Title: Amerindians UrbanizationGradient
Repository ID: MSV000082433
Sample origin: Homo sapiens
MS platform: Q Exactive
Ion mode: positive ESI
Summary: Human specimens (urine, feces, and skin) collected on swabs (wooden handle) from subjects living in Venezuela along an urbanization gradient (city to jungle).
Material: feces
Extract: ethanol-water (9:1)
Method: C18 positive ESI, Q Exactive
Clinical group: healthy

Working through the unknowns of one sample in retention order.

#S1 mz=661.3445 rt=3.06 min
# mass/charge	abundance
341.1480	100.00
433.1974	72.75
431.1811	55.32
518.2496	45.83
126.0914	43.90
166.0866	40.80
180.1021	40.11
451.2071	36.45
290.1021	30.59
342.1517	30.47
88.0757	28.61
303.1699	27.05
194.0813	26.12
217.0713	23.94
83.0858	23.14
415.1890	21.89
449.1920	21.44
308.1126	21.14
Small ions: 88.0757 C4H10NO+, 83.0858 C6H11+.

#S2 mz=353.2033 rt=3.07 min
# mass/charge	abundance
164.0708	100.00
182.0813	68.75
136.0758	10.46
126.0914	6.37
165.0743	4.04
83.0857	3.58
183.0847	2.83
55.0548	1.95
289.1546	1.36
Ranked ion formulas (unconfirmed): C13H29N4O7+, score 0.08.

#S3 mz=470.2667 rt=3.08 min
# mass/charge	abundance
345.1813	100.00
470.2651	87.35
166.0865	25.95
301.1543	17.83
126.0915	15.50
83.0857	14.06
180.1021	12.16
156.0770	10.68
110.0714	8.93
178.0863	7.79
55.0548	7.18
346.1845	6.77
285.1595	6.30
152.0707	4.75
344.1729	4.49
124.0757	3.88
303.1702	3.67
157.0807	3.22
Small ions: 83.0857 C6H11+, 55.0548 C4H7+.

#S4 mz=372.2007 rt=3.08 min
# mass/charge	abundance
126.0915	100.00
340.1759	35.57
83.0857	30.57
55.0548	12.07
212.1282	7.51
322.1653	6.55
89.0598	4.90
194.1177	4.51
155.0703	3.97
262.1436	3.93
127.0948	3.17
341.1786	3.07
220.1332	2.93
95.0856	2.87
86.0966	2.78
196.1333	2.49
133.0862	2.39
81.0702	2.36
Tentative composition C18H30NO7+.
Assigned peaks: 55.0548 = C4H7+; 83.0857 = C6H11+; 89.0598 = C4H9O2+; 126.0915 = C7H12NO+; 194.1177 = C11H16NO2+ (C7H14O5 lost); 212.1282 = C11H18NO3+ (C7H12O4 lost); 322.1653 = C17H24NO5+ (CH6O2 lost); 340.1759 = C17H26NO6+ (CH4O lost)

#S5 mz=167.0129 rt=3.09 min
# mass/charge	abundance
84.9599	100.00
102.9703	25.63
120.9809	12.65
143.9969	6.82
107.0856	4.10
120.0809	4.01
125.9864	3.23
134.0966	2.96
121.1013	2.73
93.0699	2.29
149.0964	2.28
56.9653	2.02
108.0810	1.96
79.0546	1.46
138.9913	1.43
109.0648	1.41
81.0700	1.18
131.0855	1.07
Reads as inorganic or metal-containing ion.

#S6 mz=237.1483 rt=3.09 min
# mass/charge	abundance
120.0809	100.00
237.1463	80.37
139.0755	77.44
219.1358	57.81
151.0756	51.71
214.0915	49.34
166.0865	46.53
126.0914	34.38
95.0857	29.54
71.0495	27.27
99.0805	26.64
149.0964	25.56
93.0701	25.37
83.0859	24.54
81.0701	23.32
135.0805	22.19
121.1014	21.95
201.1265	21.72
Precursor loses 2 H2O to 201.1265. Small ions: 95.0857 C7H11+, 93.0701 C7H9+, 83.0859 C6H11+, 81.0701 C6H9+.

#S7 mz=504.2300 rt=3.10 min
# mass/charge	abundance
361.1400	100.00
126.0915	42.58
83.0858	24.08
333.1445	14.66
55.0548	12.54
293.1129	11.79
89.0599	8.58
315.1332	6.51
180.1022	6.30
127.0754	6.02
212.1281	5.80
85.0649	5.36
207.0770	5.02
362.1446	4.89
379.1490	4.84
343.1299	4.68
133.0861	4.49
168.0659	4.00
Small ions: 89.0599 C4H9O2+, 83.0858 C6H11+, 55.0548 C4H7+.

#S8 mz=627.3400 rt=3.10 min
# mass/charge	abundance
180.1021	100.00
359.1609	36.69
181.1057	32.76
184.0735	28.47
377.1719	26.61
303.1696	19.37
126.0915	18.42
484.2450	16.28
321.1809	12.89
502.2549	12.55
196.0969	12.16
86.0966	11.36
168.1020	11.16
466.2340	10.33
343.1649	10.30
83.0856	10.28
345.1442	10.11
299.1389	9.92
C33H47N4O8+; most likely C33H46N4O8 as [M+H]+. No structure assigned. Class: Tetrapyrroles and derivatives. This scan alone may not settle the call.
Assigned peaks: 83.0856 = C6H11+; 86.0966 = C5H12N+; 126.0915 = C7H12NO+; 168.1020 = C9H14NO2+; 180.1021 = C10H14NO2+; 196.0969 = C10H14NO3+; 299.1389 = C17H19N2O3+; 303.1696 = C17H23N2O3+; 321.1809 = C17H25N2O4+; 343.1649 = C19H23N2O4+; 345.1442 = C18H21N2O5+; 359.1609 = C19H23N2O5+; 377.1719 = C19H25N2O6+; 466.2340 = C26H32N3O5+ (C7H15NO3 lost); 484.2450 = C26H34N3O6+ (C7H13NO2 lost); 502.2549 = C26H36N3O7+ (C7H11NO lost)

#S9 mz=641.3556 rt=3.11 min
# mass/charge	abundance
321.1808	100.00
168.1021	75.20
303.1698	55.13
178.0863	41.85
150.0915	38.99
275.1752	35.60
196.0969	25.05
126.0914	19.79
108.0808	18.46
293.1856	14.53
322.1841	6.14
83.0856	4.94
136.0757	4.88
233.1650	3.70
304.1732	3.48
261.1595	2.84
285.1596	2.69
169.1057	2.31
Tentative composition C34H49N4O8+. This ion alone may not settle the call.
Assigned peaks: 83.0856 = C6H11+; 108.0808 = C7H10N+; 126.0914 = C7H12NO+; 136.0757 = C8H10NO+; 150.0915 = C9H12NO+; 168.1021 = C9H14NO2+; 178.0863 = C10H12NO2+; 196.0969 = C10H14NO3+; 275.1752 = C16H23N2O2+; 293.1856 = C16H25N2O3+; 303.1698 = C17H23N2O3+; 321.1808 = C17H25N2O4+

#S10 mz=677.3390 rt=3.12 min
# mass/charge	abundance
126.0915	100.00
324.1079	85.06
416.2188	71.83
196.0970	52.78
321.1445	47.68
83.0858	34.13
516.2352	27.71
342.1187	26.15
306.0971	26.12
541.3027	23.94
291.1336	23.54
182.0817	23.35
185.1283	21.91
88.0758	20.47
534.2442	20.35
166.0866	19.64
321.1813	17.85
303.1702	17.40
Small ions: 88.0758 C4H10NO+, 83.0858 C6H11+.

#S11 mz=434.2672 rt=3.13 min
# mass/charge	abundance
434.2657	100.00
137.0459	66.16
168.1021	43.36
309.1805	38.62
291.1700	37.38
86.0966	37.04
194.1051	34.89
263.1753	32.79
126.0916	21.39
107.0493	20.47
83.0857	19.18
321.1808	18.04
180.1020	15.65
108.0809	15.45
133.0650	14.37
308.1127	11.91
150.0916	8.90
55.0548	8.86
Tentative composition C23H36N3O5+. This scan alone may not settle the call.
Assigned peaks: 55.0548 = C4H7+; 83.0857 = C6H11+; 86.0966 = C5H12N+; 107.0493 = C7H7O+; 108.0809 = C7H10N+; 126.0916 = C7H12NO+; 133.0650 = C9H9O+; 150.0916 = C9H12NO+; 168.1021 = C9H14NO2+; 180.1020 = C10H14NO2+; 194.1051 = C10H14N2O2+•; 263.1753 = C15H23N2O2+ (C8H13NO3 lost); 291.1700 = C16H23N2O3+ (C7H13NO2 lost); 309.1805 = C16H25N2O4+ (C7H11NO lost); 321.1808 = C17H25N2O4+ (C6H11NO lost); 434.2657 = C23H36N3O5+ (precursor)

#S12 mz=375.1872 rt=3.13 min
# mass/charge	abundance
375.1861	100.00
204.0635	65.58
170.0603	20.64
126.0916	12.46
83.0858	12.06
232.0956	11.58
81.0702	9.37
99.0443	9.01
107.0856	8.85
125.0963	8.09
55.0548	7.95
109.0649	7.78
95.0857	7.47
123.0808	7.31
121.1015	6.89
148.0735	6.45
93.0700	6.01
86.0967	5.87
Tentative composition C15H27N4O7+. The call may need more than this one scan.
Assigned peaks: 55.0548 = C4H7+; 81.0702 = C6H9+; 83.0858 = C6H11+; 86.0967 = C5H12N+; 93.0700 = C7H9+; 95.0857 = C7H11+; 99.0443 = C5H7O2+; 107.0856 = C8H11+; 109.0649 = C7H9O+; 123.0808 = C8H11O+; 125.0963 = C8H13O+; 126.0916 = C7H12NO+; 170.0603 = C11H8NO+; 232.0956 = C13H14NO3+ (C2H13N3O4 lost); 375.1861 = C15H27N4O7+ (precursor)

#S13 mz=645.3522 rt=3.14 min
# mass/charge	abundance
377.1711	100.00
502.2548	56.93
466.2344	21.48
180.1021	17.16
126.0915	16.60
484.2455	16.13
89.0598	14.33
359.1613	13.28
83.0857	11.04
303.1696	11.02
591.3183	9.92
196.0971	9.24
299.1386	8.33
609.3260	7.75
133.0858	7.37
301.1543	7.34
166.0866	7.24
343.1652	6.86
C33H49N4O9+; most likely C33H48N4O9 as [M+H]+. No structure assigned.
Assigned peaks: 83.0857 = C6H11+; 126.0915 = C7H12NO+; 166.0866 = C9H12NO2+; 180.1021 = C10H14NO2+; 196.0971 = C10H14NO3+; 299.1386 = C17H19N2O3+; 301.1543 = C17H21N2O3+; 303.1696 = C17H23N2O3+; 343.1652 = C19H23N2O4+; 359.1613 = C19H23N2O5+; 377.1711 = C19H25N2O6+; 466.2344 = C26H32N3O5+ (C7H17NO4 lost); 502.2548 = C26H36N3O7+ (C7H13NO2 lost); 591.3183 = C33H43N4O6+ (3 H2O lost); 609.3260 = C33H45N4O7+ (2 H2O lost)

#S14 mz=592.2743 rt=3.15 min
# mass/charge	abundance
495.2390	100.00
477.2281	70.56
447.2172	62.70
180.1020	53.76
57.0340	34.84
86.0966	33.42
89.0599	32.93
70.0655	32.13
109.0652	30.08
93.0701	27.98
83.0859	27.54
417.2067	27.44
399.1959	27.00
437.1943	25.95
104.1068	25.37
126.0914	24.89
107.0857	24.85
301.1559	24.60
Small ions: 109.0652 C7H9O+, 107.0857 C8H11+, 104.1068 C5H14NO+, 93.0701 C7H9+, 89.0599 C4H9O2+, 86.0966 C5H12N+, 83.0859 C6H11+, 70.0655 C4H8N+, 57.0340 C3H5O+.

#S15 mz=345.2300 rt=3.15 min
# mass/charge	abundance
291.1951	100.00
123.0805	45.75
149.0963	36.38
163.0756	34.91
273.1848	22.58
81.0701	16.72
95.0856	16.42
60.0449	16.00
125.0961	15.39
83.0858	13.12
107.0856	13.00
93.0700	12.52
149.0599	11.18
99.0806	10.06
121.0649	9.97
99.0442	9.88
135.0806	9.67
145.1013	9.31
Small ions: 145.1013 C11H13+, 107.0856 C8H11+, 95.0856 C7H11+, 93.0700 C7H9+, 83.0858 C6H11+, 81.0701 C6H9+, 60.0449 C2H6NO+.

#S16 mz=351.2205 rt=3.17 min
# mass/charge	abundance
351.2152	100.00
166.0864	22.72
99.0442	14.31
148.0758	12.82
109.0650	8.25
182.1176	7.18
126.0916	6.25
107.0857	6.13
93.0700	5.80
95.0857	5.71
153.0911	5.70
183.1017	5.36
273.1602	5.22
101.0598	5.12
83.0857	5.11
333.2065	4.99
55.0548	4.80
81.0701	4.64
Small ions: 107.0857 C8H11+, 95.0857 C7H11+, 93.0700 C7H9+, 83.0857 C6H11+, 81.0701 C6H9+, 55.0548 C4H7+.

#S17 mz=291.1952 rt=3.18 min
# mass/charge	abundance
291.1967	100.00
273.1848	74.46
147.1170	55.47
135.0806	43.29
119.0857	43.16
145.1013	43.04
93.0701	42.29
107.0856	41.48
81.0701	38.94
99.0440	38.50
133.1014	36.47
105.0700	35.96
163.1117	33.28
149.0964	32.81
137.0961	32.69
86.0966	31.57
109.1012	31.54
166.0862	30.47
Precursor loses H2O to 273.1848. Small ions: 147.1170 C11H15+, 145.1013 C11H13+, 133.1014 C10H13+, 119.0857 C9H11+, 109.1012 C8H13+, 107.0856 C8H11+, 105.0700 C8H9+, 93.0701 C7H9+, 86.0966 C5H12N+, 81.0701 C6H9+.

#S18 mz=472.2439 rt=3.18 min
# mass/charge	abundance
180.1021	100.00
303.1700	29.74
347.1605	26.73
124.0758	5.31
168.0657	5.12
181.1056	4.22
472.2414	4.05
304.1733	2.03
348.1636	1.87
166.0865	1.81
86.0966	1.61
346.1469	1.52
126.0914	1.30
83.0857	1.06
C25H34N3O6+; most likely C25H33N3O6 as [M+H]+. No structure assigned. This scan alone may not settle the call.
Assigned peaks: 124.0758 = C7H10NO+; 168.0657 = C8H10NO3+; 180.1021 = C10H14NO2+; 303.1700 = C17H23N2O3+ (C8H11NO3 lost); 347.1605 = C18H23N2O5+ (C7H11NO lost); 472.2414 = C25H34N3O6+ (precursor)

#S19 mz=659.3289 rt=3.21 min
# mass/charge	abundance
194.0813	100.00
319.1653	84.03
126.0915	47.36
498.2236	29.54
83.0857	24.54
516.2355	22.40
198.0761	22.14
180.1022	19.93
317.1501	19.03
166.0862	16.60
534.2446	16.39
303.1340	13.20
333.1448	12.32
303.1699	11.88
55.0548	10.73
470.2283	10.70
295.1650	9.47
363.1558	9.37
Small ions: 83.0857 C6H11+, 55.0548 C4H7+.

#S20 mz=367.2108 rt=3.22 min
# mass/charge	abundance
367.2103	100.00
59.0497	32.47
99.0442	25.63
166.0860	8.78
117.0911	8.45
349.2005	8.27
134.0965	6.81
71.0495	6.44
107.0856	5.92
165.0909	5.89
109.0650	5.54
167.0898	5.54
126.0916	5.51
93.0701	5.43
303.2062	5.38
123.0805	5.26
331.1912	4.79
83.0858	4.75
Precursor loses H2O to 349.2005, 2 H2O to 331.1912. Small ions: 134.0965 C9H12N+, 107.0856 C8H11+, 93.0701 C7H9+, 83.0858 C6H11+, 59.0497 C3H7O+.

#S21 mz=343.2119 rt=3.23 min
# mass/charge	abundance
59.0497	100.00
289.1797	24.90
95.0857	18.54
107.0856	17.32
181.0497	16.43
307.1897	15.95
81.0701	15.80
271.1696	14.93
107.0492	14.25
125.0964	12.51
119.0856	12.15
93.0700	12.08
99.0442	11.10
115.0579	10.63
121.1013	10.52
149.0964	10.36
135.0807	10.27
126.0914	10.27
C18H31O6+; most likely C18H30O6 as [M+H]+. No structure assigned.
Assigned peaks: 59.0497 = C3H7O+; 81.0701 = C6H9+; 93.0700 = C7H9+; 95.0857 = C7H11+; 99.0442 = C5H7O2+; 107.0492 = C7H7O+; 107.0856 = C8H11+; 119.0856 = C9H11+; 125.0964 = C8H13O+; 135.0807 = C9H11O+; 149.0964 = C10H13O+ (C8H18O5 lost); 181.0497 = C9H9O4+ (C9H22O2 lost); 271.1696 = C18H23O2+ (H8O4 lost); 289.1797 = C18H25O3+ (3 H2O lost); 307.1897 = C18H27O4+ (2 H2O lost)

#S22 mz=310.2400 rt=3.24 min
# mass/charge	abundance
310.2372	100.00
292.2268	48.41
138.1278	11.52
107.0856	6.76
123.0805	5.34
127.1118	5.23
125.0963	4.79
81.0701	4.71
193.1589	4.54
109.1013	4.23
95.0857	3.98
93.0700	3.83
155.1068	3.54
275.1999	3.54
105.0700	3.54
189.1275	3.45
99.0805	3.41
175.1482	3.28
C18H32NO3+; most likely C18H31NO3 as [M+H]+. No structure assigned.
Assigned peaks: 81.0701 = C6H9+; 93.0700 = C7H9+; 95.0857 = C7H11+; 99.0805 = C6H11O+; 105.0700 = C8H9+; 107.0856 = C8H11+; 109.1013 = C8H13+; 123.0805 = C8H11O+ (C10H21NO2 lost); 125.0963 = C8H13O+ (C10H19NO2 lost); 127.1118 = C8H15O+ (C10H17NO2 lost); 138.1278 = C9H16N+ (C9H16O3 lost); 155.1068 = C9H15O2+ (C9H17NO lost); 175.1482 = C13H19+ (C5H13NO3 lost); 193.1589 = C13H21O+ (C5H11NO2 lost); 275.1999 = C18H27O2+ (H2O + NH3 lost); 292.2268 = C18H30NO2+ (H2O lost); 310.2372 = C18H32NO3+ (precursor)

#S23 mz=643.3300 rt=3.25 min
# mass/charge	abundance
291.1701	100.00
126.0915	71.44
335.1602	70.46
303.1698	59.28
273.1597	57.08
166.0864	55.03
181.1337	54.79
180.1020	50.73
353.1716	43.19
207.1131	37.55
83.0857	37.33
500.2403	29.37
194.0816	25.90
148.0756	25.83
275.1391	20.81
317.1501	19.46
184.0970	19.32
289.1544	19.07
Small ions: 83.0857 C6H11+.

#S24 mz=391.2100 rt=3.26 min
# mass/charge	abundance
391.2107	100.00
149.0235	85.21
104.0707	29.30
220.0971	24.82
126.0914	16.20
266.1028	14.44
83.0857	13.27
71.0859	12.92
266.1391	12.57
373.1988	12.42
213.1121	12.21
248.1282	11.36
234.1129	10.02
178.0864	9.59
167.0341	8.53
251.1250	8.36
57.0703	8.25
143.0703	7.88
Tentative composition C20H32NaO6+. This scan alone may not settle the call.
Assigned peaks: 57.0703 = C4H9+; 71.0859 = C5H11+; 83.0857 = C6H11+; 143.0703 = C7H11O3+; 149.0235 = C8H5O3+; 167.0341 = C8H7O4+; 213.1121 = C11H17O4+ (C9H15NaO2 lost); 251.1250 = C12H20NaO4+ (C8H12O2 lost); 373.1988 = C20H30NaO5+ (H2O lost); 391.2107 = C20H32NaO6+ (precursor)

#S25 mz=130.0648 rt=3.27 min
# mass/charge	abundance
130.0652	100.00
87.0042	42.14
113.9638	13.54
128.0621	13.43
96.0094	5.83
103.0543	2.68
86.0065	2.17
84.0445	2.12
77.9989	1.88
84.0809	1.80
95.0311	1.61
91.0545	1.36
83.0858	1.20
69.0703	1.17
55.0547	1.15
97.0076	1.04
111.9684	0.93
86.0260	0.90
Small ions: 103.0543 C8H7+.
